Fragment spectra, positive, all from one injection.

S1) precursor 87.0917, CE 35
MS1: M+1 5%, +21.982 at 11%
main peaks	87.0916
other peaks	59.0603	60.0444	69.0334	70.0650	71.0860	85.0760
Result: [M+H]+ of C4H10N2, probably Piperazine, C1CNCCN1. Estimated probability 0.79. Elutes at 546 s.
Chance of each structure for C4H10N2 [M+H]+: Piperazine, C1CNCCN1, p=79%; not listed, p=21%
Peak assignments: 87.0916 = C4H11N2+ precursor; 70.0650 = C4H8N+ (NH3 lost); 59.0603 = C2H7N2+ (C2H4 lost)

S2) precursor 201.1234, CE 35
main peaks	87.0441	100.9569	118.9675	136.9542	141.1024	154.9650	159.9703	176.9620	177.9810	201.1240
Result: Tentative composition C9H17N2O3+. Some main peaks are unassigned, so the spectrum may be mixed. The spectrum may be mixed. Elutes at 538 s.

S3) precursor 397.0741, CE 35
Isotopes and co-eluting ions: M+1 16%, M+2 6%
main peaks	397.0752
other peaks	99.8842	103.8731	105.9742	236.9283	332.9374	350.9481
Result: Ion formula C12H22KO12+; adduct and structure open. Another ion of the same compound would help confirm this. Elutes at 547 s.

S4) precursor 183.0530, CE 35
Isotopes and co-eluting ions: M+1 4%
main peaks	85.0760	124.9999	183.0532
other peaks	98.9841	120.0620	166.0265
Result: Tentative composition C4H12N2O4P+. Estimated probability 0.79. Elutes at 544 s.
Peak assignments: 183.0532 = C4H12N2O4P+ precursor; 166.0265 = C4H9NO4P+ (NH3 lost); 124.9999 = C2H6O4P+ (C2H6N2 lost); 98.9841 = H4O4P+ (C4H8N2 lost); 85.0760 = C4H9N2+ (H3PO4 lost)

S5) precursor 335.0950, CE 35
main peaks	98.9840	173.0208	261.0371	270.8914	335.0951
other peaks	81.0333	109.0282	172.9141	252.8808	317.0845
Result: Likely formula C11H20O10 ([M+Na]+, ion C11H20NaO10+). A better scan would help confirm this. Estimated probability 0.79. The spectrum may be mixed. Elutes at 550 s.
Peak assignments: 335.0951 = C11H20NaO10+ precursor; 317.0845 = C11H18NaO9+ (H2O lost); 109.0282 = C6H5O2+; 81.0333 = C5H5O+

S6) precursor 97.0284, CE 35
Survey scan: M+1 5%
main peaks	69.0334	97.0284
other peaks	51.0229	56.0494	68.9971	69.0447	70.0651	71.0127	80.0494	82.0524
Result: Losses from the precursor: CO to 69.0334. By mass alone: 71.0127 C3H3O2+, 69.0334 C4H5O+, 51.0229 C4H3+. Formula: undetermined. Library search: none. Elutes at 545 s.

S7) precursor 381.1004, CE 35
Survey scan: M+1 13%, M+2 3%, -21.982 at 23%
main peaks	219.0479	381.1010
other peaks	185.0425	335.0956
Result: [M+Na]+ of C12H22O12; a weak lead is Lactobionic acid, O=C(O)C(O)C(O)C(OC1OC(CO)C(O)C(O)C1O)C(O)CO or something close to it. Estimated probability 0.51. Elutes at 549 s.
Chance of each structure for C12H22O12 [M+Na]+: Lactobionic acid, O=C(O)C(O)C(O)C(OC1OC(CO)C(O)C(O)C1O)C(O)CO, p=51%; melibionic acid, O=C(O)C(O)C(O)C(O)C(O)COC1OC(CO)C(O)C(O)C1O, p=5%; not listed, p=44%
Peak assignments: 381.1010 = C12H22NaO12+ precursor; 335.0956 = C11H20NaO10+ (CH2O2 lost); 219.0479 = C6H12NaO7+; 185.0425 = C6H10NaO5+

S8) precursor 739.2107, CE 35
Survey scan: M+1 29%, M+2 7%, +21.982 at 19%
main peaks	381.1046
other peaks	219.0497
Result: Tentative composition C24H44NaO24+. Another ion of the same compound would help confirm this. Elutes at 546 s.

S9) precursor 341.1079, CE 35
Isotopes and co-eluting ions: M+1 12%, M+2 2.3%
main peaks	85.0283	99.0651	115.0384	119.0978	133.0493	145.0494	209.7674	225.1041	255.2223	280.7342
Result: Tentative composition C12H21O11+. Elutes at 546 s.

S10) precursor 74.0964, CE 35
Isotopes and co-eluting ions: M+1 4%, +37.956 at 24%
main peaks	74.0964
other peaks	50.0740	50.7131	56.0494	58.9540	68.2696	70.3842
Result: Tentative composition C4H12N+. Possibly formed in the source. Elutes at 543 s.

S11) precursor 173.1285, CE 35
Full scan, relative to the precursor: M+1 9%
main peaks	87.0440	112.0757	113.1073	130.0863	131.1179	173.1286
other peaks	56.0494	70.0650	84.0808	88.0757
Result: [M+H]+ of C8H16N2O2; a weak lead is 1-[4-(2-hydroxyethyl)piperazin-1-yl]ethanone, CC(=O)N1CCN(CCO)CC1 or something close to it. Estimated probability 0.51. Elutes at 546 s.
Chance of each structure for C8H16N2O2 [M+H]+: 1-[4-(2-hydroxyethyl)piperazin-1-yl]ethanone, CC(=O)N1CCN(CCO)CC1, p=40%; 2-piperazin-1-ylethyl acetate, CC(=O)OCCN1CCNCC1, p=11%; not listed, p=49%
Peak assignments: 173.1286 = C8H17N2O2+ precursor; 131.1179 = C6H15N2O+ (C2H2O lost); 130.0863 = C6H12NO2+ (C2H5N lost); 113.1073 = C6H13N2+ (C2H4O2 lost); 112.0757 = C6H10NO+ (C2H7NO lost); 88.0757 = C4H10NO+ (C4H7NO lost); 87.0440 = C4H7O2+ (C4H10N2 lost); 84.0808 = C5H10N+ (C3H7NO2 lost); 70.0650 = C4H8N+; 56.0494 = C3H6N+

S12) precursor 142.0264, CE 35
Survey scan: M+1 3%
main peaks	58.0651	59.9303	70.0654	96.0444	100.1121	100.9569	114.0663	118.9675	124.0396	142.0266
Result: Reads as inorganic or metal-containing ion. Estimated probability 0.80. Elutes at 547 s.

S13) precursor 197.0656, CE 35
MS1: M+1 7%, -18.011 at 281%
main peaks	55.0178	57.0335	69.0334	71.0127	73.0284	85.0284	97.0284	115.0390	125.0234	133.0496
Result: Likely Gluconic acid, O=C(O)C(O)C(O)C(O)C(O)CO or a close isomer (C6H12O7, [M+H]+). Likely class: Organooxygen compounds. Estimated probability 0.83. Elutes at 543 s.
Chance of each structure for C6H12O7 [M+H]+: Gluconic acid, O=C(O)C(O)C(O)C(O)C(O)CO, p=83%; not listed, p=17%
Peak assignments: 133.0496 = C5H9O4+ (CH2O2 + H2O lost); 125.0234 = C6H5O3+ (H8O4 lost); 115.0390 = C5H7O3+ (CH6O4 lost); 97.0284 = C5H5O2+; 85.0284 = C4H5O2+; 73.0284 = C3H5O2+; 71.0127 = C3H3O2+; 69.0334 = C4H5O+; 57.0335 = C3H5O+; 55.0178 = C3H3O+

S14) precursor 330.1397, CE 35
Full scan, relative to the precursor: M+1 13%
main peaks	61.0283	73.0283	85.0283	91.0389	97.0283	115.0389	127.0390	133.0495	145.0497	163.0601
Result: [M+NH4]+ of C11H20O10; a weak lead is Glcp-(1<->1)-Xylp, OCC1OC(OC2OCC(O)C(O)C2O)C(O)C(O)C1O or something close to it. Likely class: Organooxygen compounds. Estimated probability 0.51. Elutes at 545 s.
Chance of each structure for C11H20O10 [M+NH4]+: Vicianose, OC1COC(OCC2OC(O)C(O)C(O)C2O)C(O)C1O, p=14%; Glcp-(1<->1)-Xylp, OCC1OC(OC2OCC(O)C(O)C2O)C(O)C(O)C1O, p=7%; Galactose-beta-1,4-xylose, OCC1OC(OC2COC(O)C(O)C2O)C(O)C(O)C1O, p=7%; sambubiose, OCC1OC(O)C(OC2OCC(O)C(O)C2O)C(O)C1O, p=4%; beta-Gal-(1->3)-Ara, OCC1OC(OC2C(O)COC(O)C2O)C(O)C(O)C1O, p=4%; not listed, p=64%
Peak assignments: 163.0601 = C6H11O5+; 145.0497 = C6H9O4+; 133.0495 = C5H9O4+; 127.0390 = C6H7O3+; 115.0389 = C5H7O3+; 97.0283 = C5H5O2+; 91.0389 = C3H7O3+; 85.0283 = C4H5O2+; 73.0283 = C3H5O2+; 61.0283 = C2H5O2+

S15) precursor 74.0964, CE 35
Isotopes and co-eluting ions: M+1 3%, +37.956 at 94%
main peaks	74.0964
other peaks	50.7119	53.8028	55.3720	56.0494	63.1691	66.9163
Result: Ion formula C4H12N+; adduct and structure open. A better scan would help confirm this. Elutes at 538 s.

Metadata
Source: Homo sapiens
MS platform: Thermo Orbitrap Fusion Lumos Tribrid
Clinical group: leukemia
Material: pre-infusion CD19 CAR-T cells
Method: HILIC positive mode
This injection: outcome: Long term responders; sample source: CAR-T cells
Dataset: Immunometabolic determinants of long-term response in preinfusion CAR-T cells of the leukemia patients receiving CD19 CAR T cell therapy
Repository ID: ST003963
